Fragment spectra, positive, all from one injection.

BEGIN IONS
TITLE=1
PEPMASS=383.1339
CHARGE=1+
69.034 14 C4H5O+
74.097 100
83.050 18 C5H7O+
109.065 13 C7H9O+
135.080 12 C9H11O+
159.081 15 C11H11O+
161.096 13 C11H13O+
163.075 12 C10H11O2+
171.117 15 C13H15+
173.095 15
177.091 14 C11H13O2+
185.096 14 C13H13O+
189.090 15
191.070 14 C11H11O3+
201.091 14 C13H13O2+
203.106 15
219.086 20 C9H15O6+
227.107 14 C15H15O2+
229.122 18
231.101 18
245.117 13
255.101 16
257.117 13
273.112 23
277.108 12 C15H17O5+
301.108 19 C17H17O5+
319.117 22
347.111 16
END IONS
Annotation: Ion C18H23O9+, likely [M+H]+ of C18H22O9; structure open. Confidence 0.93. RT 216 s.

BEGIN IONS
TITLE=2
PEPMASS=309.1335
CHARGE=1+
109.065 52 C7H9O+
119.086 83 C9H11+
131.086 64 C10H11+
133.101 51 C10H13+
135.081 48 C9H11O+
143.086 57 C11H11+
145.102 72 C11H13+
147.081 63 C10H11O+
147.117 51 C11H15+
157.101 65 C12H13+
161.096 66 C11H13O+
171.116 46 C13H15+
173.096 78 C12H13O+
175.075 75 C11H11O2+
175.112 97 C12H15O+
189.091 88 C12H13O2+
189.127 48 C13H17O+
199.112 54 C14H15O+
201.091 56 C13H13O2+
203.070 61 C12H11O3+
203.106 73
217.086 65 C13H13O3+
217.122 81
227.107 50 C15H15O2+
245.080 50
245.117 100
263.130 79
291.130 64
END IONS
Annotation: Ion C16H21O6+, likely [M+H]+ of C16H20O6; structure open. Confidence 0.92. RT 217 s.
Possible structures for C16H20O6 [M+H]+ (probability): Cornexistin, CC=C1CC2=C(C(=O)OC2=O)C(CCC)C(O)C(=O)CC1O (0.13); none of these (0.87)

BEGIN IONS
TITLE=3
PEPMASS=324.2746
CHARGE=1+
57.071 8 C4H9+
59.050 16 C3H7O+
69.070 12 C5H9+
74.097 100
110.061 12
117.092 6 C6H13O2+
124.076 5
145.101 4 C11H13+
161.097 4
173.096 7
180.138 12
188.108 6
216.102 5
218.929 9
232.099 9
232.135 4
234.113 5
238.180 10
246.080 4
254.175 5
256.191 6
260.095 10
260.129 7
278.105 9
278.135 5
288.125 5
306.097 16
306.135 11
END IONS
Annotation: Best ion formula, uncertain: C16H38NO5+. Confidence 0.57. RT 218 s.

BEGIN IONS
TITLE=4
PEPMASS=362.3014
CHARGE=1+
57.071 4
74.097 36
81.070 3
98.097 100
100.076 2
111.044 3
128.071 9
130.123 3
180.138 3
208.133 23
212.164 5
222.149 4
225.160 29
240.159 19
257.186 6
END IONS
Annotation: Small ions: 128.071 C6H10NO2+, 98.097 C6H12N+, 74.097 C4H12N+. Ranked ion formulas (unconfirmed): C18H40N3O4+ (53% of fragment height). RT 218 s.

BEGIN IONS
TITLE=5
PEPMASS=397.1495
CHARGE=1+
57.071 15 C4H9+
69.034 14 C4H5O+
74.097 100
83.050 16 C5H7O+
109.065 14 C7H9O+
143.085 13 C11H11+
157.101 19 C12H13+
159.081 16 C11H11O+
173.097 18 C12H13O+
175.076 13 C11H11O2+
179.070 14 C10H11O3+
187.112 17 C13H15O+
189.091 15 C12H13O2+
199.112 17 C14H15O+
215.107 14 C14H15O2+
229.123 14 C15H17O2+
231.101 13
241.122 19
243.101 13
245.118 14 C15H17O3+
255.100 15
269.117 18 C17H17O3+
273.113 13 C16H17O4+
287.128 19 C17H19O4+
297.111 18
315.123 23 C18H19O5+
333.134 21 C18H21O6+
361.127 18
END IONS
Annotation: Ion C19H25O9+, likely [M+H]+ of C19H24O9; structure open. Confidence 0.89. RT 220 s.

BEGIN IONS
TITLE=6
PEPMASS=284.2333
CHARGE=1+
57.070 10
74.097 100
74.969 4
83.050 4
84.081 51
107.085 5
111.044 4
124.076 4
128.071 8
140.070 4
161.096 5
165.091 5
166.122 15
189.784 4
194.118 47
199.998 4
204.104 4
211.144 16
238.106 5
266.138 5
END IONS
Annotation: Small ions: 128.071 C6H10NO2+, 84.081 C5H10N+, 74.097 C4H12N+, 57.070 C4H9+. Ranked ion formulas (unconfirmed): C15H30N3O2+ (42% of fragment height). RT 221 s.

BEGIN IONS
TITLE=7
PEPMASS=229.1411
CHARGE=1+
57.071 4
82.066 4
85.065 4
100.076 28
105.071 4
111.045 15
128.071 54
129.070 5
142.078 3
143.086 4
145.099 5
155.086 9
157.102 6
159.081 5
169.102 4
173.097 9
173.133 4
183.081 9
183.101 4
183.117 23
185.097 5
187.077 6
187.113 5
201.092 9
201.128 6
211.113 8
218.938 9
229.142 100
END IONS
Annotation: Unassigned. RT 221 s.

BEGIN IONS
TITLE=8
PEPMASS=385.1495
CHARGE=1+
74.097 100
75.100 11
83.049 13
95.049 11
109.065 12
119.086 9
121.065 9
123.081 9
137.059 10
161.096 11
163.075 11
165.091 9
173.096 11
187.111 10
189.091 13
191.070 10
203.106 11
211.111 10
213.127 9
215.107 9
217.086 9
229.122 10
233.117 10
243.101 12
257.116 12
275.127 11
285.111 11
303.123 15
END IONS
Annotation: Best ion formula, uncertain: C18H25O9+. RT 222 s.

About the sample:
Source given for the study: environmental samples
Acquired on: Q Exactive
This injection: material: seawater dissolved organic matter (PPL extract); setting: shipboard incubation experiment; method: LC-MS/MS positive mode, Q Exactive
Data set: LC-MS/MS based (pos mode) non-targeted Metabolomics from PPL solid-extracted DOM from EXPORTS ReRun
Keywords: dom, EXPORTS, Marine Metabolomics
